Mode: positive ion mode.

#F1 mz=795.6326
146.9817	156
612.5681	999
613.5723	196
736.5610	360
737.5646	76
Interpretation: C44H89N2NaO6P+; most likely C44H89N2O6P as [M+Na]+. No structure assigned. Class: Sphingolipids. RT = 1364 s.
Peak assignments: 146.9817: C2H5NaO4P+; 736.5610: C41H80NNaO6P+

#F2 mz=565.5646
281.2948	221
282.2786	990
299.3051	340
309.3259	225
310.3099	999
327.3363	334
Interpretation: Likely N-[2-(hexadecanoylamino)ethyl]octadecanamide, CCCCCCCCCCCCCCCCCC(=O)NCCNC(=O)CCCCCCCCCCCCCCC or a close isomer (C36H72N2O2, [M+H]+). Class: Fatty Acyls. RT = 1372 s.
Peak assignments: 281.2948: C18H37N2+; 282.2786: C18H36NO+; 299.3051: C18H39N2O+; 309.3259: C20H41N2+; 310.3099: C20H40NO+; 327.3363: C20H43N2O+
Structure candidates for C36H72N2O2 [M+H]+, most likely first: N-[2-(hexadecanoylamino)ethyl]octadecanamide, CCCCCCCCCCCCCCCCCC(=O)NCCNC(=O)CCCCCCCCCCCCCCC 0.73; not listed 0.27

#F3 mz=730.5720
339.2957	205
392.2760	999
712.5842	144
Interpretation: Composition C41H81NO7P+; not identified further. RT = 1382 s

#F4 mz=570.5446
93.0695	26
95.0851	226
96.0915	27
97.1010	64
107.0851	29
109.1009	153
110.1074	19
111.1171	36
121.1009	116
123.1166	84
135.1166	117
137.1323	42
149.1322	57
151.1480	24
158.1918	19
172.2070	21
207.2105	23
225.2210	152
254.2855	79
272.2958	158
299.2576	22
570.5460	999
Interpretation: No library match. Formula: undetermined. Low-mass fragments fit 151.1480 C11H19+, 149.1322 C11H17+, 137.1323 C10H17+, 135.1166 C10H15+, 123.1166 C9H15+, 121.1009 C9H13+, 111.1171 C8H15+, 109.1009 C8H13+, 107.0851 C8H11+, 97.1010 C7H13+, 95.0851 C7H11+, 93.0695 C7H9+. RT = 1364 s

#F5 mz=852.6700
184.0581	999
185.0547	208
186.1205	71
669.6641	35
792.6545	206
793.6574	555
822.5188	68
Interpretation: Ion formula probably C50H93NO7P+. What was isolated is the M+2 isotope of that ion. RT = 1379 s

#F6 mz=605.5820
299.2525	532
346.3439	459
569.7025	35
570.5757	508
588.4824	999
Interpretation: Reads as inorganic or metal-containing ion. A better scan would help confirm this. RT = 1364 s

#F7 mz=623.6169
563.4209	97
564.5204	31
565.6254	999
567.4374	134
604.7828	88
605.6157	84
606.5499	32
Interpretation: Reads as inorganic or metal-containing ion. A better scan would help confirm this. RT = 1373 s

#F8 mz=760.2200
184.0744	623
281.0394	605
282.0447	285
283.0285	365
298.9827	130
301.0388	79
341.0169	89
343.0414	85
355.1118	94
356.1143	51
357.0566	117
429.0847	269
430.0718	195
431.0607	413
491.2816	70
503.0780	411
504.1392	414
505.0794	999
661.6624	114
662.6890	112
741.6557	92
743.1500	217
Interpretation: Reads as siloxane background ion. A better scan would help confirm this. RT = 1370 s

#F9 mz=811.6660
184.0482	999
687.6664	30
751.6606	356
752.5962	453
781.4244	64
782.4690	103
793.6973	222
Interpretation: C47H92N2O6P+; most likely C47H91N2O6P as [M+H]+. No structure assigned. A better scan would help confirm this. RT = 1360 s.
Peak assignments: 752.5962: C44H83NO6P+

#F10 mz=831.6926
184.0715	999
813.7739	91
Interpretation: Ion formula probably C47H96N2O7P+. A better scan would help confirm this. RT = 1354 s

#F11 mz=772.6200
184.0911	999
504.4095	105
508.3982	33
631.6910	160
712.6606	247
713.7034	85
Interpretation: Ion formula probably C44H87NO7P+. A better scan would help confirm this. Some main peaks are unassigned, so the spectrum may be mixed. RT = 1367 s

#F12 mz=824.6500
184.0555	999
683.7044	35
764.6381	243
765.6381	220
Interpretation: Ion formula probably C48H91NO7P+. A better scan would help confirm this. Some main peaks are unassigned, so the spectrum may be mixed. RT = 1387 s

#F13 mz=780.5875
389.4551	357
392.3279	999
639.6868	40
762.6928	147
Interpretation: Ion formula probably C45H83NO7P+. Class: Glycerophospholipids. RT = 1366 s.
Peak assignments: 392.3279: C21H47NO3P+

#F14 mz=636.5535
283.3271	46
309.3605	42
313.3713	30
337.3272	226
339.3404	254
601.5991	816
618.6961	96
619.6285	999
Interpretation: Ion formula probably C39H74NO5+. A better scan would help confirm this. Some main peaks are unassigned, so the spectrum may be mixed. RT = 1362 s

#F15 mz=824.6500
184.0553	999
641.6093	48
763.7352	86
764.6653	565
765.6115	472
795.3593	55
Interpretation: Ion formula probably C48H91NO7P+. A better scan would help confirm this. RT = 1359 s.
Peak assignments: 765.6115: C46H86O6P+

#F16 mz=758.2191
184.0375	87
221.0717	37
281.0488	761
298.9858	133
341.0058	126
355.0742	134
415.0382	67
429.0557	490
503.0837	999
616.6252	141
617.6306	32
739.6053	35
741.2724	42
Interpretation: Reads as siloxane background ion. A better scan would help confirm this. RT = 1369 s

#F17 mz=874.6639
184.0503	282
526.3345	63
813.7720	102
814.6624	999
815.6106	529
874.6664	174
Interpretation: Ion formula probably C52H93NO7P+. A better scan would help confirm this. RT = 1377 s

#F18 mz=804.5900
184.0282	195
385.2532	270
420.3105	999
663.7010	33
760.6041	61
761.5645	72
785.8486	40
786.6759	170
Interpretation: Composition C47H83NO7P+; not identified further. Class: Glycerophospholipids. A better scan would help confirm this. RT = 1374 s.
Peak assignments: 184.0282: C8H9O3P+•; 385.2532: C28H33O+; 420.3105: C25H42NO4+

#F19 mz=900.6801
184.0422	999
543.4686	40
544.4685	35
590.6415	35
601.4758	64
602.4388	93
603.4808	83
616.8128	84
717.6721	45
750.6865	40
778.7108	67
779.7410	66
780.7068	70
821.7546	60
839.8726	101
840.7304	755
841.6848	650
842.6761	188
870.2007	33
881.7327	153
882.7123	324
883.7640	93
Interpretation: Ion formula probably C54H95NO7P+. A better scan would help confirm this. RT = 1375 s

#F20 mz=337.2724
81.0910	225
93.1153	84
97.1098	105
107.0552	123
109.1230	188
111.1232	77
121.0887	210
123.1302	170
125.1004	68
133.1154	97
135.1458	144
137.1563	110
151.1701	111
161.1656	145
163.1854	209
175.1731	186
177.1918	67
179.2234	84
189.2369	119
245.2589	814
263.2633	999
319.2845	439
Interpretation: Ion formula probably C21H37O3+. A better scan would help confirm this. RT = 1354 s

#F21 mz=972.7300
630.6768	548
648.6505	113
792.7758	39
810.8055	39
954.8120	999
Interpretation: Composition C54H102NO13+; not identified further. A better scan would help confirm this. Some main peaks are unassigned, so the spectrum may be mixed. RT = 1382 s

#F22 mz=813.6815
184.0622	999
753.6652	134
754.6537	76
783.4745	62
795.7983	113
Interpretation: Likely the lipid SM 42:2;O2 (C47H93N2O6P, [M+H]+). A better scan would help confirm this. RT = 1361 s.
Peak assignments: 184.0622: C11H8N2O+•

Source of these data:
Mass spectrometer: LTQ Velos ETD
Preparation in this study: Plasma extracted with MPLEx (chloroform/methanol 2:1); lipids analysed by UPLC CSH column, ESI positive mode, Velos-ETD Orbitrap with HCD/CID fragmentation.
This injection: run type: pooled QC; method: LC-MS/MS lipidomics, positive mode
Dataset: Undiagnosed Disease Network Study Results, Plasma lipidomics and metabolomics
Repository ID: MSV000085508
